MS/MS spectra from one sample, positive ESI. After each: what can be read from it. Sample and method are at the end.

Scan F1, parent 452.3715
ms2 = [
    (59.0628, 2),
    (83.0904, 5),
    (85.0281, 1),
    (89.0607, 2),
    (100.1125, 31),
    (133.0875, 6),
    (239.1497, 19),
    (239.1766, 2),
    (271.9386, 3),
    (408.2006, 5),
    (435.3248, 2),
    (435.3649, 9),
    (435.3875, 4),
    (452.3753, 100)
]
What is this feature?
By mass alone: 100.1125 C6H14N+, 89.0607 C4H9O2+. No confident formula. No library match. Retention 1.7 min.

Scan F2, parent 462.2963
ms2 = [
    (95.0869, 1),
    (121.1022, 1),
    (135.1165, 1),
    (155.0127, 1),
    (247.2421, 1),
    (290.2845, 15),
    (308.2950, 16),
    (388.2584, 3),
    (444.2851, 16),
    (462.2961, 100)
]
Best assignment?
Tentatively the lipid LPE O-18:3 (C23H44NO6P, [M+H]+). Another ion of the same compound would help confirm this. Retention 1.7 min.
Peak assignments: 135.1165 C10H15+ | 247.2421 C18H31+ | 290.2845 C20H36N+ | 308.2950 C20H38NO+ | 444.2851 C23H43NO5P+ (H2O lost) | 462.2961 C23H45NO6P+ (precursor)

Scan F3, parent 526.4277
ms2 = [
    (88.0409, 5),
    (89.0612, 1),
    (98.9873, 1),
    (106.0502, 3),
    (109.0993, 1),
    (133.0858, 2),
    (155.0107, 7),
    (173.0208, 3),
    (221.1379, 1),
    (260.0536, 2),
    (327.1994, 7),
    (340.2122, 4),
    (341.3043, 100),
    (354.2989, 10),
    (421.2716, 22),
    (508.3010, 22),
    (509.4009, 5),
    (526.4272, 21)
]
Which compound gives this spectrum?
Formula candidates: C31H60NO3S+ (47% of fragment height). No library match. Retention 1.7 min.

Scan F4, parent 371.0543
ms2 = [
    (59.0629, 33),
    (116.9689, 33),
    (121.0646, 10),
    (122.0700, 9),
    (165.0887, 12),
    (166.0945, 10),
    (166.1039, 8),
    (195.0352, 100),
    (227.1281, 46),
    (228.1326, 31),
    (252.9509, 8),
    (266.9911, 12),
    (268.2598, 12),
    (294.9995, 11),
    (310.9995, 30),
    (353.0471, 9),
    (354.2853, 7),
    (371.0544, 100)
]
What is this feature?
Likely metal adduct ion. A better scan would help confirm this. Retention 1.7 min.

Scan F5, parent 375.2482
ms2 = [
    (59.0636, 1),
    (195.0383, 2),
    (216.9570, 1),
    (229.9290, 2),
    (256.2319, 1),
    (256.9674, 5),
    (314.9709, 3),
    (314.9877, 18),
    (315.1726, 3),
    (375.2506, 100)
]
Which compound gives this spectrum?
Ion formula probably C21H36NaO4+. Another ion of the same compound would help confirm this. Retention 1.7 min.

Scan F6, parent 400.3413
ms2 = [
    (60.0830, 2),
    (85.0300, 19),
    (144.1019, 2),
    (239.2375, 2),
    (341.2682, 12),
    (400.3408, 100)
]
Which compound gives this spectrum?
The ion is C23H46NO4+. Retention 1.7 min.

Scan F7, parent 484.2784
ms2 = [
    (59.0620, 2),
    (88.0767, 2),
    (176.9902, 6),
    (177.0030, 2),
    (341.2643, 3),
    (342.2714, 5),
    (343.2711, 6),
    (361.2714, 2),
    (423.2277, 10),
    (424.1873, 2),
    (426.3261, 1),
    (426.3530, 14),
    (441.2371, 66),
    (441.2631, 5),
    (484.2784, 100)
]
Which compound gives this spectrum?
Likely the lipid LPE O-18:3 (C23H44NO6P, [M+Na]+). Retention 1.7 min.
Peak assignments: 423.2277 C21H37NaO5P+ (C2H7NO lost) | 441.2371 C21H39NaO6P+ (C2H5N lost) | 484.2784 C23H44NNaO6P+ (precursor)

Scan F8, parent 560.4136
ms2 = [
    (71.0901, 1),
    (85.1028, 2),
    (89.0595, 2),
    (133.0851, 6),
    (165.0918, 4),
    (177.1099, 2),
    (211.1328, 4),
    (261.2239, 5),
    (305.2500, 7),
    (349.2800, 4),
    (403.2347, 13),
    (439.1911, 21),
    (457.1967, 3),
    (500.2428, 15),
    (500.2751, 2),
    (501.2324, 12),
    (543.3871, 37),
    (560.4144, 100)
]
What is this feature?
Likely formula C30H54O8 ([M+NH4]+, ion C30H58NO8+). Retention 1.8 min.
Peak assignments: 165.0918 C10H13O2+ | 211.1328 C12H19O3+ | 403.2347 C20H35O8+ | 543.3871 C30H55O8+ (NH3 lost) | 560.4144 C30H58NO8+ (precursor)
Structure candidates for C30H54O8 [M+NH4]+, most likely first: CCCCCCCCCCc1ccc(OCCOCCOCCOCCOCCOCCOCCO)cc1 (in silico) 0.17 | other 0.83

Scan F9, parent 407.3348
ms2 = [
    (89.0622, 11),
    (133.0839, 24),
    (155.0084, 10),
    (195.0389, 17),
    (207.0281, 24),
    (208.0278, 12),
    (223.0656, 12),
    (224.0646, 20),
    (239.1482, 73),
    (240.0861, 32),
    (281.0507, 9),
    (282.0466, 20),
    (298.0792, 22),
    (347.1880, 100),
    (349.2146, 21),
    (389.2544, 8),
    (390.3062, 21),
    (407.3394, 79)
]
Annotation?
The ion is C22H47O6+. A better scan would help confirm this. Retention 1.8 min.

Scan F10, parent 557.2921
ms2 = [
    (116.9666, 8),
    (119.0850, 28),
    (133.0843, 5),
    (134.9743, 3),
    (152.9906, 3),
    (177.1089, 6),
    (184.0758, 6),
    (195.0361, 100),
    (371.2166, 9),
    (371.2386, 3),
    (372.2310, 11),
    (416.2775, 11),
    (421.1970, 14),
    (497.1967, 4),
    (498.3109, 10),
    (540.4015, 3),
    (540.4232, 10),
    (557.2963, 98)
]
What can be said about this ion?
Mass differences fit C2H8NO4P to 416.2775. By mass alone: 119.0850 C9H11+. No confident formula. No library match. Retention 1.8 min.

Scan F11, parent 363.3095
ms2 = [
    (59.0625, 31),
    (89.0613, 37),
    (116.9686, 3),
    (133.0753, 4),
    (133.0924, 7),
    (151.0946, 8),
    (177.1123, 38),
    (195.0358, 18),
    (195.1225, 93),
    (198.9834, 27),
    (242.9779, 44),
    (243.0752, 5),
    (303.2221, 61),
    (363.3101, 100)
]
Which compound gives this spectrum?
[M+H]+ of C20H42O5; probably 3,6,9,12-Tetraoxatetracosan-1-ol, CCCCCCCCCCCCOCCOCCOCCOCCO or a near isomer. Retention 1.9 min.

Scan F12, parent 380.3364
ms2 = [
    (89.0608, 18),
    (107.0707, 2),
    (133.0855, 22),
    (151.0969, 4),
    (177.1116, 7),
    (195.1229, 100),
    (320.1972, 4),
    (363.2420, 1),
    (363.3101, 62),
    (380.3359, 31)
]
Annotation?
[M+NH4]+ of C20H42O5; probably 3,6,9,12-Tetraoxatetracosan-1-ol, CCCCCCCCCCCCOCCOCCOCCOCCO or a near isomer. Likely class: Organooxygen compounds. Retention 1.9 min.
Peak assignments: 195.1229 C8H19O5+ | 363.3101 C20H43O5+ (NH3 lost) | 380.3359 C20H46NO5+ (precursor)
Structure candidates for C20H42O5 [M+NH4]+, most likely first: 3,6,9,12-Tetraoxatetracosan-1-ol, CCCCCCCCCCCCOCCOCCOCCOCCO 0.79 | 2-[2-[2-[2-(3-methylundecoxy)ethoxy]ethoxy]ethoxy]ethanol, CCCCCCCCC(C)CCOCCOCCOCCOCCO 0.04 | other 0.17

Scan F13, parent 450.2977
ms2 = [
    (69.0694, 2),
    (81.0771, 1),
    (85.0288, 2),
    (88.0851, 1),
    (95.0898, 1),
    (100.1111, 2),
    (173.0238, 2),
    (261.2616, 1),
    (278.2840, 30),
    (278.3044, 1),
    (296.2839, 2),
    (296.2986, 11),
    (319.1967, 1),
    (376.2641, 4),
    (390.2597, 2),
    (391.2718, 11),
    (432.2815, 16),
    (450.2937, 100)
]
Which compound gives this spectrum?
By mass alone: 85.0288 C4H5O2+, 69.0694 C5H9+. No confident formula. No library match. Retention 1.9 min.

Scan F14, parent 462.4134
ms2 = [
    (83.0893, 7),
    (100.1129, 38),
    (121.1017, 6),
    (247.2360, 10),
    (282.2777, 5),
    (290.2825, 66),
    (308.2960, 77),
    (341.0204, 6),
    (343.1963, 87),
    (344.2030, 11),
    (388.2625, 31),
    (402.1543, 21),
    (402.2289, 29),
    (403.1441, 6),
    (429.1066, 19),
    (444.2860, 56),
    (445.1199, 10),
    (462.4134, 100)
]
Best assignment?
By mass alone: 121.1017 C9H13+, 100.1129 C6H14N+. No confident formula. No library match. Retention 1.9 min.

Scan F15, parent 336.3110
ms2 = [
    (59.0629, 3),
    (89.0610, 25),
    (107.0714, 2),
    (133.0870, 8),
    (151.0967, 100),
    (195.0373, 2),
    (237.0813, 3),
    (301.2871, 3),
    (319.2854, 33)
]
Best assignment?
[M+NH4]+ of C18H38O4; a weak lead is Triethylene Glycol Monododecyl Ether, CCCCCCCCCCCCOCCOCCOCCO or something close to it. Likely class: Organooxygen compounds. Retention 1.9 min.
Peak assignments: 151.0967 C6H15O4+ | 319.2854 C18H39O4+ (NH3 lost)
Structure candidates for C18H38O4 [M+NH4]+, most likely first: Triethylene Glycol Monododecyl Ether, CCCCCCCCCCCCOCCOCCOCCO 0.70 | 2-[2-[2-(10-methylundecoxy)ethoxy]ethoxy]ethanol, CC(C)CCCCCCCCCOCCOCCOCCO 0.06 | 2-[2-[2-(3-methylundecoxy)ethoxy]ethoxy]ethanol, CCCCCCCCC(C)CCOCCOCCOCCO 0.05 | 2-[2-[2-(9-methylundecoxy)ethoxy]ethoxy]ethanol, CCC(C)CCCCCCCCOCCOCCOCCO 0.04 | 2-[2-[2-(5-methylundecoxy)ethoxy]ethoxy]ethanol, CCCCCCC(C)CCCCOCCOCCOCCO 0.03 | other 0.12

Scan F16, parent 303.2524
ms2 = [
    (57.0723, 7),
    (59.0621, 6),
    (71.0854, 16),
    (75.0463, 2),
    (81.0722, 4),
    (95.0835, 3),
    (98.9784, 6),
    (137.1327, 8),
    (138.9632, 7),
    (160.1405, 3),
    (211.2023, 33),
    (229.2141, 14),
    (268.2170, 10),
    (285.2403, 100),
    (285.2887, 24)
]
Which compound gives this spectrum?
The ion is C17H35O4+. A better scan would help confirm this. Retention 1.9 min.

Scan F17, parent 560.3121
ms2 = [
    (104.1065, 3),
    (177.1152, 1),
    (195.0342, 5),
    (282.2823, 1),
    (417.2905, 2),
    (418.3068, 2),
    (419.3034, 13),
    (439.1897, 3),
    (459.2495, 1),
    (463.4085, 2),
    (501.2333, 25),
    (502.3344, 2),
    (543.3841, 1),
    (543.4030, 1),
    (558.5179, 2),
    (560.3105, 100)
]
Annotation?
Ion formula probably C26H52KNO7P+. A better scan would help confirm this. Retention 2.0 min.

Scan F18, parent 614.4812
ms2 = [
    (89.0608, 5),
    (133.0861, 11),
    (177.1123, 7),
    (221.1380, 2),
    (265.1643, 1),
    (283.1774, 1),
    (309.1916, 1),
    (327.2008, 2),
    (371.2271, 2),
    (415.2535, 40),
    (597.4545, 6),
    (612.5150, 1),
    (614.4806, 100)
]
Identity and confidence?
Likely formula C31H64O10 ([M+NH4]+, ion C31H68NO10+). Retention 2.0 min.
Peak assignments: 89.0608 C4H9O2+ | 133.0861 C6H13O3+ | 177.1123 C8H17O4+ | 221.1380 C10H21O5+ | 371.2271 C16H35O9+ | 415.2535 C18H39O10+ | 597.4545 C31H65O10+ (NH3 lost) | 614.4806 C31H68NO10+ (precursor)
Structure candidates for C31H64O10 [M+NH4]+, most likely first: CCCCCCCCCCCCCOCCOCCOCCOCCOCCOCCOCCOCCOCCO 0.05 | CCCCCCCC(CCCCC)OCCOCCOCCOCCOCCOCCOCCOCCOCCO 0.05 | CCCCCCCCCCCC(C)OCCOCCOCCOCCOCCOCCOCCOCCOCCO (in silico) 0.03 | other 0.87

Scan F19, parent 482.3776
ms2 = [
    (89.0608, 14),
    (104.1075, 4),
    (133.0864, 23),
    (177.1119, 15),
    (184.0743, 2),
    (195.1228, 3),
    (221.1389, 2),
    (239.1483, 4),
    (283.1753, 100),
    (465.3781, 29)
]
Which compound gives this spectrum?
By mass alone: 133.0864 C6H13O3+, 89.0608 C4H9O2+. No confident formula. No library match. Retention 2.1 min.

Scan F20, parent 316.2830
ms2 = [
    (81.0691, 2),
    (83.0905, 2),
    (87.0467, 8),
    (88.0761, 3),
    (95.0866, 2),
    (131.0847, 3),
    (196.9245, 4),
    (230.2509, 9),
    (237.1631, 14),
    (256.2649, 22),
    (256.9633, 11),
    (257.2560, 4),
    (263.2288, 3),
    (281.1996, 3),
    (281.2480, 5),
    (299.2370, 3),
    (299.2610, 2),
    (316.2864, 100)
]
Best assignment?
Mass differences fit H2O + NH3 to 281.2480. By mass alone: 95.0866 C7H11+, 88.0761 C4H10NO+. No confident formula. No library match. Retention 2.1 min.

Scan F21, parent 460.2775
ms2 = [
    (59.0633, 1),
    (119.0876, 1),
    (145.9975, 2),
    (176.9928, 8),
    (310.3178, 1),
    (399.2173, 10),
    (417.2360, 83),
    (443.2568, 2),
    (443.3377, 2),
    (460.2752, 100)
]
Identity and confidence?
Formula candidates: C21H44NNaO6P+ (80% of fragment height). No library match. Retention 2.1 min.

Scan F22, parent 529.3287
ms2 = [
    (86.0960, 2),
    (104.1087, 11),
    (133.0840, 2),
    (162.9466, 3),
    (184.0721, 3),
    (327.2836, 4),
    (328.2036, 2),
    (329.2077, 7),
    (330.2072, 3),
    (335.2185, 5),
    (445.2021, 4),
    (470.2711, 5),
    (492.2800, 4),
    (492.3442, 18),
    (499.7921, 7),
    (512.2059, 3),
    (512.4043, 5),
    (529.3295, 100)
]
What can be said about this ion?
By mass alone: 86.0960 C5H12N+. No confident formula. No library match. Retention 2.1 min.

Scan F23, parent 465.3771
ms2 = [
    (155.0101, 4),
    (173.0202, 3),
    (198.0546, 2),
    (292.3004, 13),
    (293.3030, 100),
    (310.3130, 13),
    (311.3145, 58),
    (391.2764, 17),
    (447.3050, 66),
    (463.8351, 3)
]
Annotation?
Ion formula probably C25H53O7+. Another ion of the same compound would help confirm this. Retention 2.1 min.

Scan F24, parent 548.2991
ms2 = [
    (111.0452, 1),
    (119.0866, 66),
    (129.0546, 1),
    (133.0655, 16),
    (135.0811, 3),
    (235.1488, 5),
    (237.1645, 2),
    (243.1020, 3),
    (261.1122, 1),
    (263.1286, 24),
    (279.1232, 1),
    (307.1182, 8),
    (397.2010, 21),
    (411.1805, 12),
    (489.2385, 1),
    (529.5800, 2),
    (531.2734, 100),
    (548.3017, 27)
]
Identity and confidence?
Likely formula C33H38O6 ([M+NH4]+, ion C33H42NO6+). Retention 2.2 min.
Peak assignments: 119.0866 C9H11+ | 133.0655 C9H9O+ | 235.1488 C18H19+ | 263.1286 C15H19O4+ | 307.1182 C16H19O6+ | 397.2010 C24H29O5+ | 411.1805 C24H27O6+ | 531.2734 C33H39O6+ (NH3 lost) | 548.3017 C33H42NO6+ (precursor)

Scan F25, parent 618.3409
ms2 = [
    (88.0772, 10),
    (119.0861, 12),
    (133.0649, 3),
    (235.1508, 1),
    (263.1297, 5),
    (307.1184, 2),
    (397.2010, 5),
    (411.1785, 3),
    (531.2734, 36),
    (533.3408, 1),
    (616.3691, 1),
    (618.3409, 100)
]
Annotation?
By mass alone: 119.0861 C9H11+. Formula candidates: C37H48NO7+ (76% of fragment height). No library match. Retention 2.2 min.

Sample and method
Source: Mus musculus
Sample metadata: material: sciatic nerve; genotype: wild type; method: QTOF positive mode; treatment: high-fat diet (54% kcal lard); strain: BKS (C57BLKS/J); time: 36 weeks of age
Study: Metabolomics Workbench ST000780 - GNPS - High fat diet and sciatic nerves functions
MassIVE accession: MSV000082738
